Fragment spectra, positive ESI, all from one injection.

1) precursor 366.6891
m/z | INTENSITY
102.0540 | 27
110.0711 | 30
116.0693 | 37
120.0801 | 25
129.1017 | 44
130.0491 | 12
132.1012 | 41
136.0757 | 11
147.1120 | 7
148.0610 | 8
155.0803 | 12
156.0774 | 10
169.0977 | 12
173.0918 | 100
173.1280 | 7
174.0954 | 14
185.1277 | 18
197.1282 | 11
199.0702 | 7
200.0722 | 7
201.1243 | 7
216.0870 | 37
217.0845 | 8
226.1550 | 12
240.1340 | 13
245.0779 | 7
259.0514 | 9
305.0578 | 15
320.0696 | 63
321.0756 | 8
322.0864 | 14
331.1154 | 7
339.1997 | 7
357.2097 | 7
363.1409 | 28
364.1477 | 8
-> By mass alone: 116.0693 C5H10NO2+, 102.0540 C4H8NO2+. No formula scored well. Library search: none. tR 3.8 min.

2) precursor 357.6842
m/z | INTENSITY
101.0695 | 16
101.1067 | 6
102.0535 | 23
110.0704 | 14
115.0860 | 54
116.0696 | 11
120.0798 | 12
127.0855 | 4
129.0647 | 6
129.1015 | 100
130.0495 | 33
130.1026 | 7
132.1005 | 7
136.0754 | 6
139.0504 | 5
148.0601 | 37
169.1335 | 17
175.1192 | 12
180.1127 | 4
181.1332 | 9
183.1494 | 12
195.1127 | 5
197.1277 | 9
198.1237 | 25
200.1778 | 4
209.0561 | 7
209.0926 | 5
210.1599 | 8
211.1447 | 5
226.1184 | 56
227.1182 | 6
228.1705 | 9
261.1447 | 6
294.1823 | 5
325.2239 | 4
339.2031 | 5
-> By mass alone: 116.0696 C5H10NO2+, 115.0860 C5H11N2O+, 102.0535 C4H8NO2+, 101.1067 C5H13N2+, 101.0695 C4H9N2O+. No formula scored well. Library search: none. tR 3.8 min.

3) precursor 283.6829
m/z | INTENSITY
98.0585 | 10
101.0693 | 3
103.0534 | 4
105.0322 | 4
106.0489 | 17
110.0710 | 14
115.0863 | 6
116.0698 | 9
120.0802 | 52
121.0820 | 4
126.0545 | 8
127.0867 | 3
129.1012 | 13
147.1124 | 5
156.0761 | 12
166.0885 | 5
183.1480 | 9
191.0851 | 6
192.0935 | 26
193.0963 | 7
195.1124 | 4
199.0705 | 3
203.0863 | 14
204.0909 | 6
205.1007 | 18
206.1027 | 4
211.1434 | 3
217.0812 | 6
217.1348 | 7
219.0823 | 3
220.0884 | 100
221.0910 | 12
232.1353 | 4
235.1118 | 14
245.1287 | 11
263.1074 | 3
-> No formula scored well. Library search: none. tR 4.0 min.

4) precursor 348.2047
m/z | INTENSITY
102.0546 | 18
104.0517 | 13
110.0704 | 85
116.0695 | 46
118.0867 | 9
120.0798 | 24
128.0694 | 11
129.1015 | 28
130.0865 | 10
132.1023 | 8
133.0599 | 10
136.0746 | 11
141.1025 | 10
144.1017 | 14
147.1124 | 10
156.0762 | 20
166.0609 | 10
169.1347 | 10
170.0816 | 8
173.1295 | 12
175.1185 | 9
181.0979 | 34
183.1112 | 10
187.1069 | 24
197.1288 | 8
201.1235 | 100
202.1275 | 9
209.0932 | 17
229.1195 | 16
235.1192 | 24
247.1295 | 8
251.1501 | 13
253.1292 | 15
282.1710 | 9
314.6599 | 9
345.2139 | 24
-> By mass alone: 118.0867 C5H12NO2+, 116.0695 C5H10NO2+, 102.0546 C4H8NO2+. No formula scored well. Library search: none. tR 4.0 min.

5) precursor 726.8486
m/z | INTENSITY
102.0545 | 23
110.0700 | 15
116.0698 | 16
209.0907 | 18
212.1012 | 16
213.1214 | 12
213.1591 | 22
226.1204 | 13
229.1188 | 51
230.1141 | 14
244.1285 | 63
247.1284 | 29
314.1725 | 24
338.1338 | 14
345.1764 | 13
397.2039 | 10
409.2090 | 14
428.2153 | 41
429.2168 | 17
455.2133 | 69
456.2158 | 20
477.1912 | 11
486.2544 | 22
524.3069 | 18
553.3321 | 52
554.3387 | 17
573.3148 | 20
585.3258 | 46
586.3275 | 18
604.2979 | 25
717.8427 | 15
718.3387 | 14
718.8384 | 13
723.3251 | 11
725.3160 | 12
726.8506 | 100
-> By mass alone: 116.0698 C5H10NO2+, 102.0545 C4H8NO2+. No formula scored well. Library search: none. tR 4.1 min.

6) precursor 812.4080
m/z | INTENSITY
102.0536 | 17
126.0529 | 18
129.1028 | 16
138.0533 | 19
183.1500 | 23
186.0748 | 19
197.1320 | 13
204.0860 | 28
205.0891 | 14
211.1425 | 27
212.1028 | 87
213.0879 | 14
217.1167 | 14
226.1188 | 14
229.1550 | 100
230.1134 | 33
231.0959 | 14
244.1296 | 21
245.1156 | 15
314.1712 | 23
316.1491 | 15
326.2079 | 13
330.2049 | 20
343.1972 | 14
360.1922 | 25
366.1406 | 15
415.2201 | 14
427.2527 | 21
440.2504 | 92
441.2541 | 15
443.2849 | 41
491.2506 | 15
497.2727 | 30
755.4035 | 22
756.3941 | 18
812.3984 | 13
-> By mass alone: 102.0536 C4H8NO2+. No formula scored well. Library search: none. tR 5.0 min.

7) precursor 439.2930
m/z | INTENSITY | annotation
98.0587 | 7 | C5H8NO+
116.0697 | 36 | C5H10NO2+
120.0796 | 4 | 
126.0539 | 7 | C6H8NO2+
129.1020 | 2 | 
155.1539 | 2 | 
183.1491 | 85 | C10H19N2O+
184.1522 | 8 | 
211.1440 | 100 | C11H19N2O2+
212.1473 | 10 | 
226.1195 | 2 | 
229.1542 | 23 | C11H21N2O3+
230.1577 | 3 | 
324.2278 | 22 | C17H30N3O3+ (C5H9NO2 lost)
325.2301 | 4 | 
326.2079 | 23 | 
327.2106 | 5 | 
439.2920 | 18 | precursor
-> Likely formula C22H38N4O5 ([M+H]+, ion C22H39N4O5+). A better scan would help confirm this. tR 5.3 min.

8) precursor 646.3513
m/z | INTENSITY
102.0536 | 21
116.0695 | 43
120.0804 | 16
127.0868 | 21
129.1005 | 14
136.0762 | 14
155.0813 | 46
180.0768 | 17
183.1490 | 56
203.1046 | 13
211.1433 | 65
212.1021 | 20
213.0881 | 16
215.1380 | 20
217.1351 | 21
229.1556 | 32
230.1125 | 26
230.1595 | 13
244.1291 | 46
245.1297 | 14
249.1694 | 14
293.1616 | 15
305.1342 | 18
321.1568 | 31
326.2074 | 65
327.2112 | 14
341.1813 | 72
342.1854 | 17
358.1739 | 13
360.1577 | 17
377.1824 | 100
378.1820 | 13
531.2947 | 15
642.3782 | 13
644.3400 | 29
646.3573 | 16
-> By mass alone: 116.0695 C5H10NO2+, 102.0536 C4H8NO2+. No formula scored well. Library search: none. tR 5.4 min.

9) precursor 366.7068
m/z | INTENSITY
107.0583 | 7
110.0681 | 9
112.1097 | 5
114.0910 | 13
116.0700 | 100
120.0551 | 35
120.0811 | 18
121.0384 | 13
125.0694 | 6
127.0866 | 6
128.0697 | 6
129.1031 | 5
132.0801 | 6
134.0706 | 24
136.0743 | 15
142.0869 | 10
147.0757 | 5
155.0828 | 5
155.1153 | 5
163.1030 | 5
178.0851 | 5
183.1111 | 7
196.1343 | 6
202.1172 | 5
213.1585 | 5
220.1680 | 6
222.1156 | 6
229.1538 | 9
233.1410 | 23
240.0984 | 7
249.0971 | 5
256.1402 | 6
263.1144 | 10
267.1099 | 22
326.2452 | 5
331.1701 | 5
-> By mass alone: 129.1031 C6H13N2O+, 116.0700 C5H10NO2+. No formula scored well. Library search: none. tR 5.6 min.

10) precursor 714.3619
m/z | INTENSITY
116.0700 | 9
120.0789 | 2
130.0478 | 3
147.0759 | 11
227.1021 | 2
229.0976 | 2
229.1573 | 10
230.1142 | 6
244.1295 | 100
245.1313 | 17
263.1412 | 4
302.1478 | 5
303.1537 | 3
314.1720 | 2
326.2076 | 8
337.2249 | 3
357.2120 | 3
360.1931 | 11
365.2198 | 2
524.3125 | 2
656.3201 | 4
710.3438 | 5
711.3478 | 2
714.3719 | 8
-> By mass alone: 116.0700 C5H10NO2+. Tentative formulas, best first: C33H57NNaO14+ 0.11. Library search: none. tR 6.0 min.

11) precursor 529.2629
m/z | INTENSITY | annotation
116.0697 | 18 | C5H10NO2+
127.0863 | 11 | C6H11N2O+
130.0639 | 11 | C9H8N+
130.0837 | 8 | 
144.0793 | 18 | C10H10N+
145.0826 | 6 | 
155.0810 | 21 | C7H11N2O2+
158.0830 | 31 | 
159.0889 | 10 | 
171.0916 | 80 | C11H11N2+
181.0958 | 23 | C9H13N2O2+
183.1497 | 7 | C10H19N2O+
199.0871 | 6 | C12H11N2O+
215.1391 | 100 | C10H19N2O3+
216.1421 | 15 | 
227.1544 | 78 | C15H19N2+
228.1565 | 15 | 
229.1546 | 61 | C11H21N2O3+
230.1579 | 6 | 
255.1473 | 6 | C16H19N2O+
257.1499 | 18 | 
267.1494 | 15 | C17H19N2O+
268.1459 | 8 | 
284.1757 | 27 | C17H22N3O+
285.1816 | 6 | 
295.1442 | 12 | C18H19N2O2+
296.1396 | 6 | C17H18N3O2+
312.1710 | 83 | 
313.1758 | 15 | 
395.2289 | 67 | 
396.2329 | 14 | 
413.2191 | 28 | C22H29N4O4+ (C5H8O3 lost)
414.2211 | 14 | 
480.2960 | 6 | 
526.3016 | 54 | 
527.3060 | 17 | 
-> Ion formula probably C27H37N4O7+. This ion alone may not settle the call. tR 6.2 min.

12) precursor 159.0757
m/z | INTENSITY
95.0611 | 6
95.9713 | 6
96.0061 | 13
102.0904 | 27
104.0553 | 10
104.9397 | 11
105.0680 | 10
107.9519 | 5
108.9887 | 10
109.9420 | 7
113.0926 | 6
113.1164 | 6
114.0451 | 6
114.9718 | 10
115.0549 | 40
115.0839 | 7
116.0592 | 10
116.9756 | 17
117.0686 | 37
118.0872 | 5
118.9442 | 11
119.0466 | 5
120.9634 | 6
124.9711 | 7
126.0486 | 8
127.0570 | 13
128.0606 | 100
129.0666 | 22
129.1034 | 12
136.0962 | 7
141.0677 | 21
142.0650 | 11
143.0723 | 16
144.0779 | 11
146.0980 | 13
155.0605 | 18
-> By mass alone: 95.0611 C5H7N2+. No formula scored well. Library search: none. tR 7.4 min.

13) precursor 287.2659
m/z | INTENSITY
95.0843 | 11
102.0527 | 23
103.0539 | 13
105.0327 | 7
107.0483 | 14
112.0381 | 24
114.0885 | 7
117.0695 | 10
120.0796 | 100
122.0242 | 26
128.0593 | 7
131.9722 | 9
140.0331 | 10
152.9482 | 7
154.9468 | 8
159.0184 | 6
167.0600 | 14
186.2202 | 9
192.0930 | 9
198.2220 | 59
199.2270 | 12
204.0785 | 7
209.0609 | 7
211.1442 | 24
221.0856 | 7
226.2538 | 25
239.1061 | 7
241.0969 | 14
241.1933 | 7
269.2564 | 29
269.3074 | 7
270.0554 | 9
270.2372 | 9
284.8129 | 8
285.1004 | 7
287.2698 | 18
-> Losses from the precursor: H2O to 269.2564. Tentative formulas, best first: C16H35N2O2+ 0.85. The first would be C16H34N2O2 as [M+H]+. Assuming C16H35N2O2+: main product ions: 269.2564 C16H33N2O+, 226.2538 C15H32N+, 198.2220 C13H28N+, 186.2202 C12H28N+, 117.0695 C9H9+, 107.0483 C7H7O+, 103.0539 C8H7+, 102.0527 C4H8NO2+, 95.0843 C7H11+. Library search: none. tR 7.5 min.

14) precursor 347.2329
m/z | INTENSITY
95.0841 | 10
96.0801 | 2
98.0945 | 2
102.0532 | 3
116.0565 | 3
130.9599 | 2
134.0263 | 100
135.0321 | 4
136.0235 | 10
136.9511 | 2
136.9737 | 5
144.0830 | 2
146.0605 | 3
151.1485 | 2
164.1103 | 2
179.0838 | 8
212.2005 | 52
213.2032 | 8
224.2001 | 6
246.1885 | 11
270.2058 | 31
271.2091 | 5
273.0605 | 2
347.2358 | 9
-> Tentative formulas, best first: C17H35N2O3S+ 0.12. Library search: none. tR 7.8 min.

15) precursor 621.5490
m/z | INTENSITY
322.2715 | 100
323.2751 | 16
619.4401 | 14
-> [2M+Na]+ of C18H37NO2; a weak lead is Palmitoylethanolamide, CCCCCCCCCCCCCCCC(=O)NCCO or something close to it. This ion alone may not settle the call. tR 12.0 min.

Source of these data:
Organism: Photorhabdus or Xenorhabdus
Mass spectrometer: impact
Preparation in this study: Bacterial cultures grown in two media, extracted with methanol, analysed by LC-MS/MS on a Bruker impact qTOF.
Method: Bruker impact qTOF LC-MS/MS
Material: bacterial culture extract
Extract: methanol
Project: PhotoXeno Thai screen
Keywords: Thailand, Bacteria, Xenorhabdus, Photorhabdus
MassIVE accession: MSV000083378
